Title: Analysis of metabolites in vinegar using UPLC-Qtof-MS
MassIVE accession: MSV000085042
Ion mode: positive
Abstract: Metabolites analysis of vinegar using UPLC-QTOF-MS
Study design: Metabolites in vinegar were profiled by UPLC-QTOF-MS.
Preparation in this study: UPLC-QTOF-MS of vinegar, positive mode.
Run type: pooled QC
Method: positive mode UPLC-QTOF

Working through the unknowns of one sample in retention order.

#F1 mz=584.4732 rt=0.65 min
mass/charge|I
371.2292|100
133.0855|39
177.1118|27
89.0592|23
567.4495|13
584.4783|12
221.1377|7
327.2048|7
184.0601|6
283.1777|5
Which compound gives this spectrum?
Ion C30H66NO9+, likely [M+NH4]+ of C30H62O9; structure open.
Fragment ions: 567.4495 C30H63O9+ loss of NH3; 371.2292 C16H35O9+; 221.1377 C10H21O5+; 184.0601 C8H10NO4+; 177.1118 C8H17O4+; 133.0855 C6H13O3+; 89.0592 C4H9O2+
Candidates for C30H62O9 [M+NH4]+, with the chance of each: 43% CCCCCCCCCCCCCCOCCOCCOCCOCCOCCOCCOCCOCCO; 5% CCCCCCCCCCCCC(C)OCCOCCOCCOCCOCCOCCOCCOCCO (in silico); 52% something else

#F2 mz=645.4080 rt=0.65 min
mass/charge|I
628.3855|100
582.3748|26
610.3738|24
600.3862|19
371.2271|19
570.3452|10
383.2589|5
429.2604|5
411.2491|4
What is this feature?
Precursor loses NH3 to 628.3855, H2O + NH3 to 610.3738, CH3NO to 600.3862. Tentative formulas, best first: C36H57N2O8+ (94% of fragment height). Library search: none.

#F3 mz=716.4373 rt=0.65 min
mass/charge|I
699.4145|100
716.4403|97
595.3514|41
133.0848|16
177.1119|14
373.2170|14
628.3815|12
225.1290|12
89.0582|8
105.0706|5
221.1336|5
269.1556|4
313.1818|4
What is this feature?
Precursor loses NH3 to 699.4145. By mass alone: 89.0582 C4H9O2+. Tentative formulas, best first: C39H62N3O9+ (100% of fragment height). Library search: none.

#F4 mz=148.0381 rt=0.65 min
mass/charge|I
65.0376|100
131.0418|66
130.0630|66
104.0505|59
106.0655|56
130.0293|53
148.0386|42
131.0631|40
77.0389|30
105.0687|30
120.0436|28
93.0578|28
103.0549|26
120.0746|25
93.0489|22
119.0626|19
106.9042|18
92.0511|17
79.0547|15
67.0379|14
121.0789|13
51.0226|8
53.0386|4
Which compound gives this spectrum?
Ion C8H6NO2+, likely [M+H]+ of C8H5NO2; structure open. Some main peaks are unassigned, so the spectrum may be mixed.

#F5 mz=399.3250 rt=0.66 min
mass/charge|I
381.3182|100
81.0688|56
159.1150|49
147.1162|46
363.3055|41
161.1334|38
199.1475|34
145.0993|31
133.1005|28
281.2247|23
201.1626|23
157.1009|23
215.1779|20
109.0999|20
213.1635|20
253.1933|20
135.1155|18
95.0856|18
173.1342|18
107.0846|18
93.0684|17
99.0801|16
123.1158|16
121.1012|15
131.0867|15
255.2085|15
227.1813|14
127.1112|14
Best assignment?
Composition C27H43O2+; not identified further.
Fragment ions: 363.3055 C27H39+ loss of 2 H2O; 281.2247 C21H29+; 255.2085 C19H27+; 253.1933 C19H25+; 215.1779 C16H23+; 213.1635 C16H21+; 201.1626 C15H21+; 199.1475 C15H19+; 161.1334 C12H17+; 159.1150 C12H15+; 157.1009 C12H13+; 147.1162 C11H15+; 145.0993 C11H13+; 135.1155 C10H15+; 133.1005 C10H13+; 127.1112 C8H15O+; 123.1158 C9H15+; 121.1012 C9H13+; 109.0999 C8H13+; 107.0846 C8H11+; 99.0801 C6H11O+; 95.0856 C7H11+; 93.0684 C7H9+; 81.0688 C6H9+

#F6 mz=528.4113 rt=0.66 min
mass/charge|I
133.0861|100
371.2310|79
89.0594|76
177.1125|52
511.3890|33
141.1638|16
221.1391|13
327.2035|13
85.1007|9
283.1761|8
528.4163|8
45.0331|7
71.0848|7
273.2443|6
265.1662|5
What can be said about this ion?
Precursor loses NH3 to 511.3890. By mass alone: 141.1638 C10H21+, 89.0594 C4H9O2+, 85.1007 C6H13+, 71.0848 C5H11+, 45.0331 C2H5O+. No formula scored well. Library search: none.

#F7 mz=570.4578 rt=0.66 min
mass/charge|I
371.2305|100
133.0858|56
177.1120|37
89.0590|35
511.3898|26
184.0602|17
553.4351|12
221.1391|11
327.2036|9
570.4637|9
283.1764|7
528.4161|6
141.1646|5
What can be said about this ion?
Ion C29H64NO9+, likely [M+NH4]+ of C29H60O9; structure open.
Fragment ions: 184.0602 C8H10NO4+; 177.1120 C8H17O4+; 141.1646 C10H21+; 133.0858 C6H13O3+; 89.0590 C4H9O2+
Candidates for C29H60O9 [M+NH4]+, with the chance of each: 23% CCCCCCCCCCCC(C)OCCOCCOCCOCCOCCOCCOCCOCCO; 6% CCCCCCCCCCCCCOCCOCCOCCOCCOCCOCCOCCOCCO; 3% CCCCCCC(CCCCCC)OCCOCCOCCOCCOCCOCCOCCOCCO (in silico); 68% something else

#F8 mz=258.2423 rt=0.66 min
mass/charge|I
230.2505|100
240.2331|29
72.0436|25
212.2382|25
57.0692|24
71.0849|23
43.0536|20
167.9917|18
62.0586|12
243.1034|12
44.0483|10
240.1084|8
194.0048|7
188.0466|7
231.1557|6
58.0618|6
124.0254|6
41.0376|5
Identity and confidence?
Ion C15H32NO2+, likely [M+H]+ of C15H31NO2; structure open.
Fragment ions: 240.2331 C15H30NO+ loss of H2O; 212.2382 C14H30N+ loss of CH2O2; 72.0436 C3H6NO+; 71.0849 C5H11+; 62.0586 C2H8NO+; 57.0692 C4H9+; 44.0483 C2H6N+; 43.0536 C3H7+; 41.0376 C3H5+
Candidates for C15H31NO2 [M+H]+, with the chance of each: 20% CCCCCCCCCCCCN(C=O)CCO (in silico); 80% something else
